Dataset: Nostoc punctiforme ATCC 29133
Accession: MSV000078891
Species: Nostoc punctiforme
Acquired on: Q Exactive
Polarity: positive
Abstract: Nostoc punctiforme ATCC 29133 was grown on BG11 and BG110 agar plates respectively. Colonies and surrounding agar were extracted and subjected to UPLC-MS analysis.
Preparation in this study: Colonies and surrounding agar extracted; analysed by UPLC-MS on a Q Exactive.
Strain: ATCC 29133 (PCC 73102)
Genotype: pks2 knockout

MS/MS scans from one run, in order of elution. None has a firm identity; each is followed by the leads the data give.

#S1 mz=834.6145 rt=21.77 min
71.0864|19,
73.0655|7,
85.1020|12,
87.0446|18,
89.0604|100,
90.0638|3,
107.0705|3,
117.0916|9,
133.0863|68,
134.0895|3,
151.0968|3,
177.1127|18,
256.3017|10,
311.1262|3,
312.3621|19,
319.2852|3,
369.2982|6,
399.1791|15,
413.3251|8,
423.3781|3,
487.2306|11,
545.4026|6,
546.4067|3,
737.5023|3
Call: Low-mass fragments fit 133.0863 C6H13O3+, 117.0916 C6H13O2+, 89.0604 C4H9O2+, 87.0446 C4H7O2+, 85.1020 C6H13+, 73.0655 C4H9O+, 71.0864 C5H11+. Commonly read as 133.0863 (polyethylene glycol unit), 89.0604 (polyethylene glycol unit), though other structures fit.

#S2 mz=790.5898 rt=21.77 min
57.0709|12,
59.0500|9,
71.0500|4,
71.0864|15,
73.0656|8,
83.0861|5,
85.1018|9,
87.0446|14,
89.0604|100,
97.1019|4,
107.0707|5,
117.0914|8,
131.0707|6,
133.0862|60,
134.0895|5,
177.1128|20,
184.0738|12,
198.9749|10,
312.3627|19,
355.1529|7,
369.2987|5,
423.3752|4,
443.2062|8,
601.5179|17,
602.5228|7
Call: Low-mass fragments fit 133.0862 C6H13O3+, 131.0707 C6H11O3+, 117.0914 C6H13O2+, 107.0707 C4H11O3+, 89.0604 C4H9O2+, 87.0446 C4H7O2+, 85.1018 C6H13+, 83.0861 C6H11+, 73.0656 C4H9O+, 71.0864 C5H11+, 59.0500 C3H7O+. Commonly read as 133.0862 (polyethylene glycol unit), 89.0604 (polyethylene glycol unit), though other structures fit.

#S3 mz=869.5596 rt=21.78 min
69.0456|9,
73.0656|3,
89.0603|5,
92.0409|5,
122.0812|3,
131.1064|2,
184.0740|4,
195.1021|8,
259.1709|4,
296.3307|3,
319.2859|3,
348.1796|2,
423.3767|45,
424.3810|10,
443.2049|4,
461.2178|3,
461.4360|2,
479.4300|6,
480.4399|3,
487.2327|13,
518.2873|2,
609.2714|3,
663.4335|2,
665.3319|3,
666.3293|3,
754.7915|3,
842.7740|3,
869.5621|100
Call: Low-mass fragments fit 122.0812 C4H12NO3+, 89.0603 C4H9O2+, 73.0656 C4H9O+, 69.0456 C3H5N2+.

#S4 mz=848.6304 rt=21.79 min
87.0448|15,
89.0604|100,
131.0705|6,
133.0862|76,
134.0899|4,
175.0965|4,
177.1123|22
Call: Low-mass fragments fit 133.0862 C6H13O3+, 131.0705 C6H11O3+, 89.0604 C4H9O2+, 87.0448 C4H7O2+. Commonly read as 133.0862 (polyethylene glycol unit), 89.0604 (polyethylene glycol unit), though other structures fit.

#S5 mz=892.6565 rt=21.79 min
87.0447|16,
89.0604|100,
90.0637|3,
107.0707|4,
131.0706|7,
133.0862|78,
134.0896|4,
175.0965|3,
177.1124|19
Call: Low-mass fragments fit 133.0862 C6H13O3+, 131.0706 C6H11O3+, 89.0604 C4H9O2+, 87.0447 C4H7O2+. Commonly read as 133.0862 (polyethylene glycol unit), 89.0604 (polyethylene glycol unit), though other structures fit.

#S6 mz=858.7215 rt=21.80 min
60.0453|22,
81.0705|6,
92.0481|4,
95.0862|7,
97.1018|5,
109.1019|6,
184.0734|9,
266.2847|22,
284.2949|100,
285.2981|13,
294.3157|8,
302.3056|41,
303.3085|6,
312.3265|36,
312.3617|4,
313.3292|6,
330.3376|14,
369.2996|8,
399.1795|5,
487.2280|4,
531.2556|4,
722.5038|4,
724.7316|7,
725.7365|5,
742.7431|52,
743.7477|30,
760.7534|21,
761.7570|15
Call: Low-mass fragments fit 109.1019 C8H13+, 95.0862 C7H11+, 81.0705 C6H9+, 60.0453 C2H6NO+.

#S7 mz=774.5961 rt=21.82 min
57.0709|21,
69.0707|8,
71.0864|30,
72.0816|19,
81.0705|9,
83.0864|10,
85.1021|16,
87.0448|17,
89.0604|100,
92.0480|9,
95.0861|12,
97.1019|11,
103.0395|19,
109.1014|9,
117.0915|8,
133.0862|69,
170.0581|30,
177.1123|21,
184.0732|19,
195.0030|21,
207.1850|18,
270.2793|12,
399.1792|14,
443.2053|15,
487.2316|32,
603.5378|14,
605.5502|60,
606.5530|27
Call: Low-mass fragments fit 133.0862 C6H13O3+, 117.0915 C6H13O2+, 109.1014 C8H13+, 103.0395 C4H7O3+, 97.1019 C7H13+, 95.0861 C7H11+, 89.0604 C4H9O2+, 87.0448 C4H7O2+, 85.1021 C6H13+, 83.0864 C6H11+, 81.0705 C6H9+, 72.0816 C4H10N+, 71.0864 C5H11+, 69.0707 C5H9+. Commonly read as 133.0862 (polyethylene glycol unit), 89.0604 (polyethylene glycol unit), though other structures fit.

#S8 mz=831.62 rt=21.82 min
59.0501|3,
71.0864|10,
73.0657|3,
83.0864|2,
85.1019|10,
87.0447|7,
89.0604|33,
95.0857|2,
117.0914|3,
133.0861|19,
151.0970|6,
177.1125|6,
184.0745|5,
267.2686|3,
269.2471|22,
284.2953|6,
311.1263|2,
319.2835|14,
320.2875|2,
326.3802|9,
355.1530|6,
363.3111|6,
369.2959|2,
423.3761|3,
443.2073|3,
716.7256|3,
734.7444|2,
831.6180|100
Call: Low-mass fragments fit 151.0970 C6H15O4+, 133.0861 C6H13O3+, 117.0914 C6H13O2+, 95.0857 C7H11+, 89.0604 C4H9O2+, 87.0447 C4H7O2+, 85.1019 C6H13+, 83.0864 C6H11+, 73.0657 C4H9O+, 71.0864 C5H11+, 59.0501 C3H7O+. Commonly read as 133.0861 (polyethylene glycol unit), 89.0604 (polyethylene glycol unit), though other structures fit.

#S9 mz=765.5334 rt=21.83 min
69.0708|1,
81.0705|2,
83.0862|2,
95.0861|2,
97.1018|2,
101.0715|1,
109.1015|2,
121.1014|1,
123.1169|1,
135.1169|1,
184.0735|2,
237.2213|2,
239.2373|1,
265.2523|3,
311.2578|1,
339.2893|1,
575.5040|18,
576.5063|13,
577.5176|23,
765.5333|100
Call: Low-mass fragments fit 121.1014 C9H13+, 109.1015 C8H13+, 101.0715 C4H9N2O+, 97.1018 C7H13+, 95.0861 C7H11+, 83.0862 C6H11+, 81.0705 C6H9+, 69.0708 C5H9+.

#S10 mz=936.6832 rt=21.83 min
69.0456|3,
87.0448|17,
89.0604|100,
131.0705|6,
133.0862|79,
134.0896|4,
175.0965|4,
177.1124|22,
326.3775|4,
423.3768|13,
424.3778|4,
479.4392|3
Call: Low-mass fragments fit 133.0862 C6H13O3+, 131.0705 C6H11O3+, 89.0604 C4H9O2+, 87.0448 C4H7O2+. Commonly read as 133.0862 (polyethylene glycol unit), 89.0604 (polyethylene glycol unit), though other structures fit.

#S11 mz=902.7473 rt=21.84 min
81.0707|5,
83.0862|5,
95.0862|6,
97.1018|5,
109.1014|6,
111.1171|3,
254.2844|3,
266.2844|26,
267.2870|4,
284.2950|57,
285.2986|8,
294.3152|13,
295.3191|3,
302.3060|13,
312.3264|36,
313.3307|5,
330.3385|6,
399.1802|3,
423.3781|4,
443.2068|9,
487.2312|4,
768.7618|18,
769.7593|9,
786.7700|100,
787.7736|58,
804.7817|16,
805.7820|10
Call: Low-mass fragments fit 109.1014 C8H13+, 97.1018 C7H13+, 95.0862 C7H11+, 83.0862 C6H11+, 81.0707 C6H9+.

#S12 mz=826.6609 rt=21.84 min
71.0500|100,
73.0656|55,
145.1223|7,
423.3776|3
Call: Low-mass fragments fit 73.0656 C4H9O+, 71.0500 C4H7O+.

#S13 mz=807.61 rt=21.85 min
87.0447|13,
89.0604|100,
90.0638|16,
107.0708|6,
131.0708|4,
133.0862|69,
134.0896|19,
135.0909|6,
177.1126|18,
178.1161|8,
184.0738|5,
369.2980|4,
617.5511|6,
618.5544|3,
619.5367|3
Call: Low-mass fragments fit 133.0862 C6H13O3+, 107.0708 C4H11O3+, 89.0604 C4H9O2+, 87.0447 C4H7O2+. Commonly read as 133.0862 (polyethylene glycol unit), 89.0604 (polyethylene glycol unit), though other structures fit.

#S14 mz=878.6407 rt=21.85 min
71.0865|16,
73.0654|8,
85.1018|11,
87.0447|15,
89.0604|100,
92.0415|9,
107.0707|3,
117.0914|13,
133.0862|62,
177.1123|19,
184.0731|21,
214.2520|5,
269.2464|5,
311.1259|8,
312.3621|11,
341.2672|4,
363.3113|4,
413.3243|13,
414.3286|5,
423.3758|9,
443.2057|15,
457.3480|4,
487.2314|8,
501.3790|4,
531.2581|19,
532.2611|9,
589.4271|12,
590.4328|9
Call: Low-mass fragments fit 133.0862 C6H13O3+, 117.0914 C6H13O2+, 89.0604 C4H9O2+, 87.0447 C4H7O2+, 85.1018 C6H13+, 73.0654 C4H9O+, 71.0865 C5H11+. Commonly read as 133.0862 (polyethylene glycol unit), 89.0604 (polyethylene glycol unit), though other structures fit.

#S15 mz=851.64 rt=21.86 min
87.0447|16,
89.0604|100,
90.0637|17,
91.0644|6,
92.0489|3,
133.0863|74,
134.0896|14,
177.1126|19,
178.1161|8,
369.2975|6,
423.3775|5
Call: Low-mass fragments fit 133.0863 C6H13O3+, 89.0604 C4H9O2+, 87.0447 C4H7O2+. Commonly read as 133.0863 (polyethylene glycol unit), 89.0604 (polyethylene glycol unit), though other structures fit.

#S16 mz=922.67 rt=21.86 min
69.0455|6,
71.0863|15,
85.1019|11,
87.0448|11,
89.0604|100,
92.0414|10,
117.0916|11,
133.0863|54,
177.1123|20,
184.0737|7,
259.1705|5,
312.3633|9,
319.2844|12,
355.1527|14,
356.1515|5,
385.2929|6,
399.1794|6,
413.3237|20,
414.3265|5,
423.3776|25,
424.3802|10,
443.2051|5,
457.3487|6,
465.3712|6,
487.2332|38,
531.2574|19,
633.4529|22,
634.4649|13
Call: Low-mass fragments fit 133.0863 C6H13O3+, 117.0916 C6H13O2+, 89.0604 C4H9O2+, 87.0448 C4H7O2+, 85.1019 C6H13+, 71.0863 C5H11+, 69.0455 C3H5N2+. Commonly read as 133.0863 (polyethylene glycol unit), 89.0604 (polyethylene glycol unit), though other structures fit.

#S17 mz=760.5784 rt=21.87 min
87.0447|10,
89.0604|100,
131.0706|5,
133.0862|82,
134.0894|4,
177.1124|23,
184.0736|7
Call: Low-mass fragments fit 133.0862 C6H13O3+, 89.0604 C4H9O2+, 87.0447 C4H7O2+. Commonly read as 133.0862 (polyethylene glycol unit), 89.0604 (polyethylene glycol unit), though other structures fit.

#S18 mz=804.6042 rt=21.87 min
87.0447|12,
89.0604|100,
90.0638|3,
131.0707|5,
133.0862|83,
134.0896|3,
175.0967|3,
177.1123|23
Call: Low-mass fragments fit 133.0862 C6H13O3+, 131.0707 C6H11O3+, 89.0604 C4H9O2+, 87.0447 C4H7O2+. Commonly read as 133.0862 (polyethylene glycol unit), 89.0604 (polyethylene glycol unit), though other structures fit.

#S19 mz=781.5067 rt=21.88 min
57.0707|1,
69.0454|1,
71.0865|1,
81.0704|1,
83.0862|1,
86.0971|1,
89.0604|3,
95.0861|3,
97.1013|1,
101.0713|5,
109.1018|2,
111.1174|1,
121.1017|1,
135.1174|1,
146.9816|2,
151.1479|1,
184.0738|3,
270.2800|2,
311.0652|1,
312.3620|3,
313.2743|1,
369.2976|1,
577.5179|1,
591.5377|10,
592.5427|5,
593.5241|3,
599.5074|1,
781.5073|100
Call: Low-mass fragments fit 151.1479 C11H19+, 135.1174 C10H15+, 121.1017 C9H13+, 111.1174 C8H15+, 109.1018 C8H13+, 101.0713 C4H9N2O+, 97.1013 C7H13+, 95.0861 C7H11+, 89.0604 C4H9O2+, 86.0971 C5H12N+, 83.0862 C6H11+, 81.0704 C6H9+, 71.0865 C5H11+, 69.0454 C3H5N2+, 57.0707 C4H9+. Commonly read as 89.0604 (polyethylene glycol unit), though other structures fit.
